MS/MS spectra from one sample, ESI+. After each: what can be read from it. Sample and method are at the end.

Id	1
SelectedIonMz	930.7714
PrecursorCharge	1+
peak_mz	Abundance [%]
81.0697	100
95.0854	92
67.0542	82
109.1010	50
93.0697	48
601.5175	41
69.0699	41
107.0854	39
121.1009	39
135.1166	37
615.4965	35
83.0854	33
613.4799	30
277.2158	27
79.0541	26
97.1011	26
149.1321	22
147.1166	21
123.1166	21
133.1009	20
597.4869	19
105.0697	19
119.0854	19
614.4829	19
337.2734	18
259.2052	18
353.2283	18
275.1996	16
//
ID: Ion C57H104NO8+, likely [M+NH4]+ of C57H100O8; structure open. Confidence 0.87. tR 569 s.
Annotated peaks: 67.0542 = C5H7+ | 69.0699 = C5H9+ | 79.0541 = C6H7+ | 81.0697 = C6H9+ | 83.0854 = C6H11+ | 93.0697 = C7H9+ | 95.0854 = C7H11+ | 97.1011 = C7H13+ | 105.0697 = C8H9+ | 107.0854 = C8H11+ | 109.1010 = C8H13+ | 119.0854 = C9H11+ | 121.1009 = C9H13+ | 123.1166 = C9H15+ | 133.1009 = C10H13+ | 135.1166 = C10H15+ | 147.1166 = C11H15+ | 149.1321 = C11H17+ | 259.2052 = C18H27O+ | 275.1996 = C18H27O2+ | 277.2158 = C18H29O2+ | 337.2734 = C21H37O3+ | 597.4869 = C39H65O4+ | 601.5175 = C39H69O4+ | 613.4799 = C39H65O5+ | 615.4965 = C39H67O5+

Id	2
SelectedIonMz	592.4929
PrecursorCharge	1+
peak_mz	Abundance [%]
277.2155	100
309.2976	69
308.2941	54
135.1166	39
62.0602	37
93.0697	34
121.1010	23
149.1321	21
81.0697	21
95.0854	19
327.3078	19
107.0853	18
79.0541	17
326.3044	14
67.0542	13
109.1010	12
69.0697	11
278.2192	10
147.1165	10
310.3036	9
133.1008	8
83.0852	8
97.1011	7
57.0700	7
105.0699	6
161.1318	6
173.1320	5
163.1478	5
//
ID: Ion formula probably C36H66NO5+. Another ion of the same compound would help confirm this. Confidence 0.76. tR 570 s.
Annotated peaks: 57.0700 = C4H9+ | 62.0602 = C2H8NO+ | 67.0542 = C5H7+ | 69.0697 = C5H9+ | 79.0541 = C6H7+ | 81.0697 = C6H9+ | 83.0852 = C6H11+ | 93.0697 = C7H9+ | 95.0854 = C7H11+ | 97.1011 = C7H13+ | 105.0699 = C8H9+ | 107.0853 = C8H11+ | 109.1010 = C8H13+ | 121.1010 = C9H13+ | 133.1008 = C10H13+ | 135.1166 = C10H15+ | 147.1165 = C11H15+ | 149.1321 = C11H17+ | 161.1318 = C12H17+ | 163.1478 = C12H19+ | 173.1320 = C13H17+ | 277.2155 = C18H29O2+ | 308.2941 = C20H38NO+ | 326.3044 = C20H40NO2+

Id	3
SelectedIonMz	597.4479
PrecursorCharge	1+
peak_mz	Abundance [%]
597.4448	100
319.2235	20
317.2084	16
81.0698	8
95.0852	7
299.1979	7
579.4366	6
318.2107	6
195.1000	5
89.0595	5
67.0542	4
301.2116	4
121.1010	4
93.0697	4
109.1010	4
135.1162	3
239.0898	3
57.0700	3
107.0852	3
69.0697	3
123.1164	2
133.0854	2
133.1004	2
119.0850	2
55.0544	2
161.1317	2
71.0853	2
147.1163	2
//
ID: Ion formula probably C36H62NaO5+. A better scan would help confirm this. Confidence 0.71. tR 570 s.
Annotated peaks: 55.0544 = C4H7+ | 57.0700 = C4H9+ | 67.0542 = C5H7+ | 69.0697 = C5H9+ | 71.0853 = C5H11+ | 81.0698 = C6H9+ | 93.0697 = C7H9+ | 95.0852 = C7H11+ | 107.0852 = C8H11+ | 109.1010 = C8H13+ | 119.0850 = C9H11+ | 121.1010 = C9H13+ | 123.1164 = C9H15+ | 133.1004 = C10H13+ | 135.1162 = C10H15+ | 147.1163 = C11H15+ | 161.1317 = C12H17+ | 299.1979 = C18H28NaO2+ | 317.2084 = C18H30NaO3+ | 319.2235 = C18H32NaO3+ | 579.4366 = C36H60NaO4+ | 597.4448 = C36H62NaO5+ (precursor)

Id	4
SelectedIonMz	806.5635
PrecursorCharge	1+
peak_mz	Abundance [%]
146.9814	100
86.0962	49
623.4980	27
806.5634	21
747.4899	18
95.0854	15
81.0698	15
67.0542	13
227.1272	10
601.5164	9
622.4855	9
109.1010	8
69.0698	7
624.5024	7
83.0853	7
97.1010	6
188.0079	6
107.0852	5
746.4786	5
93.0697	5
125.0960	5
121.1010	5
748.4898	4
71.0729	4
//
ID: Ion C44H82NNaO8P+, likely [M+Na]+ of C44H82NO8P; structure open. Likely class: Glycerophospholipids. Confidence 0.83. tR 571 s.
Annotated peaks: 67.0542 = C5H7+ | 69.0698 = C5H9+ | 81.0698 = C6H9+ | 83.0853 = C6H11+ | 86.0962 = C5H12N+ | 93.0697 = C7H9+ | 95.0854 = C7H11+ | 97.1010 = C7H13+ | 107.0852 = C8H11+ | 109.1010 = C8H13+ | 121.1010 = C9H13+ | 125.0960 = C8H13O+ | 146.9814 = C2H5NaO4P+ | 188.0079 = C4H8NNaO4P+ | 227.1272 = C12H19O4+ | 747.4899 = C41H73NaO8P+ | 748.4898 = C40H72NNaO8P+ | 806.5634 = C44H82NNaO8P+ (precursor)

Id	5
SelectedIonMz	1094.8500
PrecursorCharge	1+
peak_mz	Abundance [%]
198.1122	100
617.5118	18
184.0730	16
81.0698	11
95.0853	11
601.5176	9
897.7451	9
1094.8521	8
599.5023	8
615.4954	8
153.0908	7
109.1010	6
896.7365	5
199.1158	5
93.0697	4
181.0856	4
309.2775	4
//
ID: Small ions: 109.1010 C8H13+, 95.0853 C7H11+, 81.0698 C6H9+. No formula scored well. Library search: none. tR 571 s.

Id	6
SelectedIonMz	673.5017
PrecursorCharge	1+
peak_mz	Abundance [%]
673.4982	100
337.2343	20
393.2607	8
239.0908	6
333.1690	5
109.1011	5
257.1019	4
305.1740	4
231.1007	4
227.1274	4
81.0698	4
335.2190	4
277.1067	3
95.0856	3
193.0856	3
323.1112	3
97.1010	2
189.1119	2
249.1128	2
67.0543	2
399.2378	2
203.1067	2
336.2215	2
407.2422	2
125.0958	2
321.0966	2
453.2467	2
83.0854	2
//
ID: Ion formula probably C39H70NaO7+. tR 572 s.
Annotated peaks: 67.0543 = C5H7+ | 81.0698 = C6H9+ | 83.0854 = C6H11+ | 95.0856 = C7H11+ | 97.1010 = C7H13+ | 109.1011 = C8H13+ | 125.0958 = C8H13O+ | 189.1119 = C9H17O4+ | 193.0856 = C11H13O3+ | 203.1067 = C13H15O2+ | 227.1274 = C12H19O4+ | 231.1007 = C14H15O3+ | 239.0908 = C12H15O5+ | 257.1019 = C12H17O6+ | 277.1067 = C15H17O5+ | 305.1740 = C18H25O4+ | 333.1690 = C19H25O5+ | 335.2190 = C18H32NaO4+ | 337.2343 = C18H34NaO4+ | 393.2607 = C21H38NaO5+ | 399.2378 = C21H35O7+ | 407.2422 = C23H35O6+ | 673.4982 = C39H70NaO7+ (precursor)

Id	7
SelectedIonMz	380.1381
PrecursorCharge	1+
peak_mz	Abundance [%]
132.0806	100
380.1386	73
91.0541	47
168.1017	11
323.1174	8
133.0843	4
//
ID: Likely Benzomalvin B, CN1C(=O)c2ccccc2-n2c(nc3ccccc3c2=O)C1=Cc1ccccc1 (C24H17N3O2, [M+H]+). Confidence 0.71. tR 573 s.
Candidates for C24H17N3O2 [M+H]+, with the chance of each: 0.71 Benzomalvin B, CN1C(=O)c2ccccc2-n2c(nc3ccccc3c2=O)C1=Cc1ccccc1 | 0.29 none of these
Annotated peaks: 91.0541 = C7H7+ benzyl/tropylium | 132.0806 = C9H10N+ | 323.1174 = C22H15N2O+ | 380.1386 = C24H18N3O2+ (precursor)

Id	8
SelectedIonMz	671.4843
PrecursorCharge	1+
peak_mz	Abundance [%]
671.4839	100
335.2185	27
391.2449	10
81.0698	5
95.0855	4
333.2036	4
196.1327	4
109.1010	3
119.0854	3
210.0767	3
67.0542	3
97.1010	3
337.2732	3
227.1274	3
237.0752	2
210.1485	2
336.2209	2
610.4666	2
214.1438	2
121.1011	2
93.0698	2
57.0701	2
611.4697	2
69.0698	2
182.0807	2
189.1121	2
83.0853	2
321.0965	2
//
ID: Ion formula probably C39H68NaO7+. Confidence 0.56. tR 573 s.
Annotated peaks: 57.0701 = C4H9+ | 67.0542 = C5H7+ | 69.0698 = C5H9+ | 81.0698 = C6H9+ | 83.0853 = C6H11+ | 93.0698 = C7H9+ | 95.0855 = C7H11+ | 97.1010 = C7H13+ | 109.1010 = C8H13+ | 119.0854 = C9H11+ | 121.1011 = C9H13+ | 189.1121 = C9H17O4+ | 227.1274 = C12H19O4+ | 237.0752 = C12H13O5+ | 333.2036 = C18H30NaO4+ | 335.2185 = C18H32NaO4+ | 337.2732 = C21H37O3+ | 391.2449 = C21H36NaO5+ | 671.4839 = C39H68NaO7+ (precursor)

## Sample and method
Mass spectrometer: Q Exactive
Preparation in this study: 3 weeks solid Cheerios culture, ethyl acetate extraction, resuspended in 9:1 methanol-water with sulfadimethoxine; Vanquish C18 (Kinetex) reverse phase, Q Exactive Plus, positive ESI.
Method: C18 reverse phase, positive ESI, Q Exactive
Run type: pooled QC
Project: Chemical and Genetic Fungal Diversity
Keywords: LCMS, ALTERNARIA
